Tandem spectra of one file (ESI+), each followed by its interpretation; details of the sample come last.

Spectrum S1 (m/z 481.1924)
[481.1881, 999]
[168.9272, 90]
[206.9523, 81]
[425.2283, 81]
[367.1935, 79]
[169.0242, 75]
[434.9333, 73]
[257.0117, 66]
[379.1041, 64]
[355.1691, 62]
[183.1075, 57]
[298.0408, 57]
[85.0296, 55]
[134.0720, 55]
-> Ion formula probably C21H29N4O9+. Another ion of the same compound would help confirm this. Retention time: 38 s.

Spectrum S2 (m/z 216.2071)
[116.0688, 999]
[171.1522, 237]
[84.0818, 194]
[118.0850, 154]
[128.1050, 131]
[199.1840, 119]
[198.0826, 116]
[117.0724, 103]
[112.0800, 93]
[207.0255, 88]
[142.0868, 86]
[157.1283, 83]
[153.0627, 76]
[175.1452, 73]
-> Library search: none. No confident formula. Retention time: 40 s.

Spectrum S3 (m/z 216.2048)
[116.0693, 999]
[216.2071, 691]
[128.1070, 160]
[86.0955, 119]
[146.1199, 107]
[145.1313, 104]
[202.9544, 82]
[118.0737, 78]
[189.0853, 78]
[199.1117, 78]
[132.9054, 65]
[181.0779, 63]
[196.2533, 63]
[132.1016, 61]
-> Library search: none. No confident formula. Fragments with one fitting formula: 86.0955 C5H12N+. Retention time: 47 s.

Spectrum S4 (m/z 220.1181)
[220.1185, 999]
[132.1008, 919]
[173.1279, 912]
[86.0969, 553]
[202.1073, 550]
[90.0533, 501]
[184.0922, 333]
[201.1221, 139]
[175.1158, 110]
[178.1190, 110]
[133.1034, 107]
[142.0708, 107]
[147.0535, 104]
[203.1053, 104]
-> Ion C9H18NO5+, likely [M+H]+ of C9H17NO5; structure open. Retention time: 51 s.

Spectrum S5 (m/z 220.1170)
[220.1168, 999] (C9H18NO5+ precursor)
[90.0546, 278] (C3H8NO2+)
[132.1022, 276] (C6H14NO2+ (loss of C3H4O3))
[202.1052, 120]
[86.0953, 82] (C5H12N+)
[142.0859, 80] (C7H12NO2+ (loss of C2H6O3))
[173.1270, 74]
[184.1000, 71]
[160.0938, 64]
[86.0615, 54]
[174.1207, 47]
[175.1232, 47]
[116.0334, 44] (C4H6NO3+)
[124.0730, 44]
-> [M+H]+ of C9H17NO5; best candidate, uncertain: pantothenic acid, CC(C)(CO)C(O)C(=O)NCCC(=O)O. Estimated probability 0.58. Retention time: 52 s.
Chance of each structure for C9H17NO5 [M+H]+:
  0.58 pantothenic acid, CC(C)(CO)C(O)C(=O)NCCC(=O)O
  0.42 none of these

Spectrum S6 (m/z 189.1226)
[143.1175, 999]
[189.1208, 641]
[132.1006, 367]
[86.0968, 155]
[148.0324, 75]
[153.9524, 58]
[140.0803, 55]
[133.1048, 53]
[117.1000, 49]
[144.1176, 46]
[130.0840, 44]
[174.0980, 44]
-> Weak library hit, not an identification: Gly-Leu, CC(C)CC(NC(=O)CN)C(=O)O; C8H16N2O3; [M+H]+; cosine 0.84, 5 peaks. Tentative formulas, best first: C8H17N2O3+ (score 0.87, explains 50%). Top candidate: [M+H]+ of C8H16N2O3. If C8H17N2O3+: assigned ions: 143.1175 C7H15N2O+, 132.1006 C6H14NO2+, 86.0968 C5H12N+. Losses from the precursor: CH2O2 to 143.1175. Retention time: 53 s.

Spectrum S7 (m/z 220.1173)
[220.1167, 999] (C9H18NO5+ precursor)
[90.0543, 528] (C3H8NO2+)
[132.0992, 282]
[202.1089, 244]
[116.0332, 166] (C4H6NO3+)
[173.1266, 130]
[184.0966, 113] (C9H14NO3+ (loss of 2 H2O))
[86.0958, 108] (C5H12N+)
[103.0391, 58] (C4H7O3+)
[110.0778, 45]
[124.0788, 41]
[157.0751, 39]
[98.0224, 35] (C4H4NO2+)
[217.1099, 35]
-> [M+H]+ of C9H17NO5; best candidate, uncertain: pantothenic acid, CC(C)(CO)C(O)C(=O)NCCC(=O)O. This scan alone may not settle the call. Estimated probability 0.54. Retention time: 54 s.
Chance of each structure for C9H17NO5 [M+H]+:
  0.54 pantothenic acid, CC(C)(CO)C(O)C(=O)NCCC(=O)O
  0.46 none of these

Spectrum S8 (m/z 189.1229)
[143.1169, 999] (C7H15N2O+ (loss of CH2O2))
[86.0950, 657]
[189.1237, 655] (C8H17N2O3+ precursor)
[132.1011, 611] (C6H14NO2+ (loss of C2H3NO))
[87.1010, 90]
[142.9122, 79]
[170.1189, 66]
[181.1008, 64]
[75.0531, 59]
[144.1225, 59]
[163.0871, 51]
[146.0822, 44]
[135.9423, 42]
[142.0864, 42] (C7H12NO2+ (loss of CH5NO))
-> Ion C8H17N2O3+, likely [M+H]+ of C8H16N2O3; structure open. Likely class: Carboxylic acids and derivatives. This scan alone may not settle the call. Estimated probability 0.91. Retention time: 54 s.
Chance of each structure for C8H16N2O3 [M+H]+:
  0.14 Gly-Ile, CCC(C)C(NC(=O)CN)C(=O)O
  0.11 Gly-Leu, CC(C)CC(NC(=O)CN)C(=O)O
  0.75 none of these

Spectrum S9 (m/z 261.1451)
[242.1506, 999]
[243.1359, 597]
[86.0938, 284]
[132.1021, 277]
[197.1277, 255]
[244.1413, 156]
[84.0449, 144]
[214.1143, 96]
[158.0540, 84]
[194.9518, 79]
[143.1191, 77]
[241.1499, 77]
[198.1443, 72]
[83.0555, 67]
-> Ion formula C11H21N2O5+; adduct and structure open. This scan alone may not settle the call. Retention time: 56 s.

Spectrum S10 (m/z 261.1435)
[243.1342, 999] (C11H19N2O4+ (loss of H2O))
[197.1268, 527] (C10H17N2O2+ (loss of CH2O2 + H2O))
[86.0951, 478]
[242.1459, 315]
[84.0443, 269] (C4H6NO+)
[83.0594, 209] (C4H7N2+)
[132.0986, 200]
[244.1319, 200]
[244.1901, 160]
[214.1372, 140]
[85.0465, 135]
[158.1241, 109]
[214.1024, 94]
[196.1343, 83]
-> Ion C11H21N2O5+, likely [M+H]+ of C11H20N2O5; structure open. This scan alone may not settle the call. Estimated probability 0.87. Retention time: 57 s.
Chance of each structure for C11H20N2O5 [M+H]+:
  0.20 gamma-Glutamylleucine, CC(C)CC(NC(=O)CCC(N)C(=O)O)C(=O)O
  0.80 none of these

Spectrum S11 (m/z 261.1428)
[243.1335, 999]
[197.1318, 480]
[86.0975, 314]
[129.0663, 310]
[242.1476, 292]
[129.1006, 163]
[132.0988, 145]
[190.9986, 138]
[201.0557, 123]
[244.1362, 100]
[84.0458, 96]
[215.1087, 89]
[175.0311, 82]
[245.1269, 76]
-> Ion formula C11H21N2O5+; adduct and structure open. This scan alone may not settle the call. Retention time: 58 s.

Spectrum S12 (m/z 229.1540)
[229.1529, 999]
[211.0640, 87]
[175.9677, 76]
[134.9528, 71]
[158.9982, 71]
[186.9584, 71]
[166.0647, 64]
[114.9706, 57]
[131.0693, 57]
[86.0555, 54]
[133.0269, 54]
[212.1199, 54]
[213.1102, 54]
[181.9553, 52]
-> Ion formula probably C11H21N2O3+. This scan alone may not settle the call. Retention time: 63 s.

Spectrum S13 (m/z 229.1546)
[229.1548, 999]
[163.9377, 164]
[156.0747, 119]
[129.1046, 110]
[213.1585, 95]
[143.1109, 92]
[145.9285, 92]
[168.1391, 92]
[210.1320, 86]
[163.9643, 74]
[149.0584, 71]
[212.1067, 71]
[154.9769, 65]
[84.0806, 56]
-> Ion formula probably C11H21N2O3+. This scan alone may not settle the call. Retention time: 69 s.

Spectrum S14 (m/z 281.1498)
[136.0746, 999] (C8H10NO+)
[281.1503, 382] (C14H21N2O4+ precursor)
[119.0479, 155] (C8H7O+)
[151.0830, 96]
[151.1454, 93]
[176.0428, 87]
[165.0542, 78] (C9H9O3+)
[171.1416, 78]
[274.9243, 78]
[112.0487, 74]
[158.9964, 71]
[191.0117, 68]
[208.8913, 68]
[133.0866, 62]
-> [M+H]+ of C14H20N2O4; a weak lead is Tyrosyl-Valine, CC(C)C(NC(=O)C(N)Cc1ccc(O)cc1)C(=O)O or something close to it. This scan alone may not settle the call. Estimated probability 0.54. Retention time: 72 s.
Chance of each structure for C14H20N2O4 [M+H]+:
  0.19 Tyrosyl-Valine, CC(C)C(NC(=O)C(N)Cc1ccc(O)cc1)C(=O)O
  0.81 none of these

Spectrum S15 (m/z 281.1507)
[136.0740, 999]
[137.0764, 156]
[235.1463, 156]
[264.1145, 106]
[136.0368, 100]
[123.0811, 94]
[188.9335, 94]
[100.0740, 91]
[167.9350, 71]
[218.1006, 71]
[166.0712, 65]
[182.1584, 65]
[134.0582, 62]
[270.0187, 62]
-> Ion formula C14H21N2O4+; adduct and structure open. This scan alone may not settle the call. Retention time: 74 s.

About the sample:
Sample origin: Homo sapiens
Instrument: maXis impact HD
Study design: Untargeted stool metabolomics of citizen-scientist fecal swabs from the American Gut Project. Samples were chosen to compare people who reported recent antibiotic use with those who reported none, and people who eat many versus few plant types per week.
Material: stool (fecal swab)
Method: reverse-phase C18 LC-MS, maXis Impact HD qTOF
Extract: 90% ethanol-water
Data set: American Gut Phase 1 - Metabolomics
Accession: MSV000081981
